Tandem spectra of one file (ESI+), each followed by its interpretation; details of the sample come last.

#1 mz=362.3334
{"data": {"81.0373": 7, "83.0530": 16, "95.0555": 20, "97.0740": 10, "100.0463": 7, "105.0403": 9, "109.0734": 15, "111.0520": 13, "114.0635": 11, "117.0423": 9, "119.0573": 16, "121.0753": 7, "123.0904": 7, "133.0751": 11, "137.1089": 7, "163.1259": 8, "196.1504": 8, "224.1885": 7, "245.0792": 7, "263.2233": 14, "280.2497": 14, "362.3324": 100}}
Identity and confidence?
Unknown. Retention time: 5.1 min.

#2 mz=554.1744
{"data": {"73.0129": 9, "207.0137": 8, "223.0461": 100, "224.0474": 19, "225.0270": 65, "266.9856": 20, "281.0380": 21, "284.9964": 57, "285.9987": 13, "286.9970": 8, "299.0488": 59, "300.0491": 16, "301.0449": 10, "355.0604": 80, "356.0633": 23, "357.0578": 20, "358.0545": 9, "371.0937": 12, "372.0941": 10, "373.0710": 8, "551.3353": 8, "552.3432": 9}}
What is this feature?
Best ion formula, uncertain: C26H29ClN7O3S+. Another ion of the same compound would help confirm this. (p = 0.60). Retention time: 5.0 min.
Assigned peaks: 300.0491 C16H13ClN2S+•; 301.0449 C17H14ClOS+; 358.0545 C21H12NO3S+; 372.0941 C19H19ClN3OS+

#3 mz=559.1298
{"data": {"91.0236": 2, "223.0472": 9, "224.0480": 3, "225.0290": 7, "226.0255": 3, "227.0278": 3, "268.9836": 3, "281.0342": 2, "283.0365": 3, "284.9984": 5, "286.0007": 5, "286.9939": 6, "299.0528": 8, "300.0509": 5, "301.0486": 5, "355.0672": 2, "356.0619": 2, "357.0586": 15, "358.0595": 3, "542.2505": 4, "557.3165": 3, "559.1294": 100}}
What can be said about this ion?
Best ion formula, uncertain: C26H25ClN6NaO3S+. This scan alone may not settle the call. (p = 0.74). Retention time: 5.0 min.
Assigned peaks: 356.0619 C18H15ClN3OS+; 357.0586 C22H13O3S+; 559.1294 C26H25ClN6NaO3S+ (precursor)
Structure candidates for C26H25ClN6O3S [M+Na]+, most likely first: 0.08 N#CCCN(C1CCCC1)S(=O)(=O)c1ccc(Nc2ncc3c(n2)-c2ccc(Cl)cc2NC(=O)C3)cc1; 0.03 [C-]#[N+]CCN(C1CCCC1)S(=O)(=O)c1ccc(Nc2ncc3c(n2)-c2ccc(Cl)cc2NC(=O)C3)cc1; 0.89 something else

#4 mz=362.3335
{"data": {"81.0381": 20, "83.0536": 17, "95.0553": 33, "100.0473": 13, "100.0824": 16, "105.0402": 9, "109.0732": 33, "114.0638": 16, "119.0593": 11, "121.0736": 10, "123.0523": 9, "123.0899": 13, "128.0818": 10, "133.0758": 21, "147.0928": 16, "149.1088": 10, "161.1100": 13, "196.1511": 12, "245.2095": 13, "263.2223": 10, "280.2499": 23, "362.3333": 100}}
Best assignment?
Fragments with one fitting formula: 133.0758 C8H9N2+, 128.0818 C5H10N3O+. Retention time: 5.1 min.

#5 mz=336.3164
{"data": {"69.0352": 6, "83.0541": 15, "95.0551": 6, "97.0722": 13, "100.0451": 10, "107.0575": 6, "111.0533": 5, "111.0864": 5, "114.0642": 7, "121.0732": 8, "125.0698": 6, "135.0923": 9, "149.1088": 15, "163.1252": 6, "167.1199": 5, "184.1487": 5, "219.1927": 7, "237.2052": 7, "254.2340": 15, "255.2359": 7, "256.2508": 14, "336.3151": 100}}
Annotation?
Fragments with one fitting formula: 135.0923 C8H11N2+. Retention time: 5.1 min.

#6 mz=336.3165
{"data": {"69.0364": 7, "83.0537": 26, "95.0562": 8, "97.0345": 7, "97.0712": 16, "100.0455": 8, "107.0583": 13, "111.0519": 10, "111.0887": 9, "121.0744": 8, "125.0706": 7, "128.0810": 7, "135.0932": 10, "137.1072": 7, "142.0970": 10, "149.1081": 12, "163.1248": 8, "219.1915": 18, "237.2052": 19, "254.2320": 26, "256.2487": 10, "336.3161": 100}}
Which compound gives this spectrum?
Fragments with one fitting formula: 125.0706 C6H9N2O+. Retention time: 5.1 min.

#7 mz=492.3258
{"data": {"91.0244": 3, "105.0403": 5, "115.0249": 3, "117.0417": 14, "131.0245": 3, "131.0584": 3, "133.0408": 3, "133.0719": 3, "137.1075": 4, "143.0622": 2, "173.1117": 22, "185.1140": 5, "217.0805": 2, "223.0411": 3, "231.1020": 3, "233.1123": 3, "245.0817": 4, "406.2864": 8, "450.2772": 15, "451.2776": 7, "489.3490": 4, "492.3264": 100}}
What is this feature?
Precursor loses C3H6 to 450.2772. Fragments with one fitting formula: 137.1075 C8H13N2+. Retention time: 5.2 min.

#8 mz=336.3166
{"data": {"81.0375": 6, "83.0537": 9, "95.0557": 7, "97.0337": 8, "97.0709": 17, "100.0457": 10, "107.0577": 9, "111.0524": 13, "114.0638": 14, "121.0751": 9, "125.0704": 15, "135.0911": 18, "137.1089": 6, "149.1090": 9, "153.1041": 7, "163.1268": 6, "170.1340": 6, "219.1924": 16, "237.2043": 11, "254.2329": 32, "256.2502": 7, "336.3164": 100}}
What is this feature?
Fragments with one fitting formula: 135.0911 C8H11N2+. Retention time: 5.2 min.

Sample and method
Organism or sample type: Moorena bouillonii
Instrument: impact HD
Study design: Crude extracts of field-collected -cultured Moorena bouillonii and related Lyngbya cyanobacteria from many tropical sites were profiled by LC-MS/MS for molecular networking. Samples include QC and analysis blanks; sites include shrimp-associated and non-associated collections.
Setting: Guam
Shrimp association: nonshrimp
Material: cyanobacterial biomass
Extract: dichloromethane-methanol (2:1)
Latitude and longitude as deposited: 13.65 N, 144.85 E
Title: Moorena bouillonii extracts
